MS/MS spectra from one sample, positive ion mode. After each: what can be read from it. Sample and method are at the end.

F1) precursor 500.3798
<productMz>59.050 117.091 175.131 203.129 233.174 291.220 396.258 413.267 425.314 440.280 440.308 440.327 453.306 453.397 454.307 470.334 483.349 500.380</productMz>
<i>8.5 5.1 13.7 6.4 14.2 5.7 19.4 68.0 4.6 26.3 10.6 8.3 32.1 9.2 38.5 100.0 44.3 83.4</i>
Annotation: Best ion formula, uncertain: C24H54NO9+. This spectrum alone may not be enough to confirm it. Observed at 6.6 min.

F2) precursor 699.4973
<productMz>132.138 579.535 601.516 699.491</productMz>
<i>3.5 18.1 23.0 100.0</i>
<label>"" "" "C37H70NaO4+" "C37H73NaO8P+ (precursor)"</label>
Annotation: Ion C37H73NaO8P+, likely [M+Na]+ of C37H73O8P; structure open. Class: Glycerophospholipids. Observed at 9.8 min.

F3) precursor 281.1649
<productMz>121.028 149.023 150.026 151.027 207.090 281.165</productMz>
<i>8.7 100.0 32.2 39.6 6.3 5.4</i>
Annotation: Ion C16H23O4+, likely [M+H]+ of C16H22O4; structure open. What was isolated is the M+2 isotope of that ion. Observed at 8.1 min.

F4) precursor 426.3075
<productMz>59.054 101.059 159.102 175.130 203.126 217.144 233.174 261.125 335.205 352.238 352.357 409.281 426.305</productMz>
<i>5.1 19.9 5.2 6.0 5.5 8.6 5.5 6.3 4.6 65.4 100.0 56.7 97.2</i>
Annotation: Mass differences fit NH3 to 409.281. Small ions: 159.102 C8H15O3+. Observed at 10.0 min.

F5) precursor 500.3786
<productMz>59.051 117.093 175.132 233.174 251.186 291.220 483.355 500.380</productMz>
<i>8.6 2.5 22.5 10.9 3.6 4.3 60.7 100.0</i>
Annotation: Best ion formula, uncertain: C24H54NO9+. This scan alone may not settle the call. Observed at 17.0 min.

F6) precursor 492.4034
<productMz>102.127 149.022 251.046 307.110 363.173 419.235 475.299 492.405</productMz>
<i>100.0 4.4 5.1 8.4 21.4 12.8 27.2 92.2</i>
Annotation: Small ions: 102.127 C6H16N+. Formula candidates: C30H54NO4+ (34% of fragment height). Observed at 7.4 min.

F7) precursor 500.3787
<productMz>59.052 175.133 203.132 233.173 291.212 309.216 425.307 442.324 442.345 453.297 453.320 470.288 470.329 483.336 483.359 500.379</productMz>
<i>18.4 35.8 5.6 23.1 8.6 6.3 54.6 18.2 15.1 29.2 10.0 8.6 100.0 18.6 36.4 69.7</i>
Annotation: Best ion formula, uncertain: C24H54NO9+. This scan alone may not settle the call. Observed at 17.3 min.

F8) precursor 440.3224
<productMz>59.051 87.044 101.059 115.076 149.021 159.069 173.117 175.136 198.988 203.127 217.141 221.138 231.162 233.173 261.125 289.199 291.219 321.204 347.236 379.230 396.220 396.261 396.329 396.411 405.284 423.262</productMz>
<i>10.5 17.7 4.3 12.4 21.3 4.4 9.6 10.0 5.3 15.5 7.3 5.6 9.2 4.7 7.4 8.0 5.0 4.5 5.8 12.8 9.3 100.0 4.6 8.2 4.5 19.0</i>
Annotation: Small ions: 173.117 C9H17O3+, 115.076 C6H11O2+, 87.044 C4H7O2+. Formula candidates: C21H46NO8+ (51% of fragment height). Observed at 6.6 min.

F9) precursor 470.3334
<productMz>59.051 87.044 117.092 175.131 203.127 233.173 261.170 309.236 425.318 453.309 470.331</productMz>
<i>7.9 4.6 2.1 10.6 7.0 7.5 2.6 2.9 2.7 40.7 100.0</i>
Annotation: Small ions: 87.044 C4H7O2+. Formula candidates: C26H45N3NaO3+ (76% of fragment height). Observed at 16.6 min.

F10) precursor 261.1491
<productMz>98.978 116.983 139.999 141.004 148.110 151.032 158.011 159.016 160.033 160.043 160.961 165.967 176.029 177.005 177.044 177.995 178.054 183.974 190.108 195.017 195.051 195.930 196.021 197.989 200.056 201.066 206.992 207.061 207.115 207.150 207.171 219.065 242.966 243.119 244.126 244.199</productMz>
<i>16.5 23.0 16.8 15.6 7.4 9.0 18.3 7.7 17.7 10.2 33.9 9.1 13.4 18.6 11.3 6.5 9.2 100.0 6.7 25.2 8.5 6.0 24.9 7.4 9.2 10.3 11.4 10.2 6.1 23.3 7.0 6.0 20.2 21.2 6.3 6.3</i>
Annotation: Best ion formula, uncertain: C16H21O3+. This scan alone may not settle the call. Much of the strong signal is not assigned to this ion. Observed at 9.6 min.

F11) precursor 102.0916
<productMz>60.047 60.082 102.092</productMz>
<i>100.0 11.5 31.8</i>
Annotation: Best ion formula, uncertain: C5H12NO+. Much of the strong signal is not assigned to this ion. Observed at 17.4 min.

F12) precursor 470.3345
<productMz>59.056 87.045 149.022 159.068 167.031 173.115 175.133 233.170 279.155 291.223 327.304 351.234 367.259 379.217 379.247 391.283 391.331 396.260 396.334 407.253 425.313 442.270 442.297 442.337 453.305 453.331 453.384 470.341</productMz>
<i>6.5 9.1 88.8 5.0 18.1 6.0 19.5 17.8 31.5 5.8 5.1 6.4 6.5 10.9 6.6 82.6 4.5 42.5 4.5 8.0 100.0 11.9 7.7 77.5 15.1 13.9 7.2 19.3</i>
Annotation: Mass differences fit CO to 442.337, CH3NO to 425.313. Observed at 6.4 min.

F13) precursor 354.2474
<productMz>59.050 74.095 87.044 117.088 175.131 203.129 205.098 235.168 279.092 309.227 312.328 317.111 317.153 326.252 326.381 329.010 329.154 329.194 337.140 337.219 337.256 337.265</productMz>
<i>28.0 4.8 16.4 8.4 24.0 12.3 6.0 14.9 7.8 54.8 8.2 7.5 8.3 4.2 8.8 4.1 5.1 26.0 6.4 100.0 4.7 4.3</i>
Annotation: Best ion formula, uncertain: C16H36NO7+. This spectrum alone may not be enough to confirm it. Observed at 6.5 min.

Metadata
Source: Mus musculus
This injection: material: lipid standards; method: QTOF positive mode; run type: standard
Title: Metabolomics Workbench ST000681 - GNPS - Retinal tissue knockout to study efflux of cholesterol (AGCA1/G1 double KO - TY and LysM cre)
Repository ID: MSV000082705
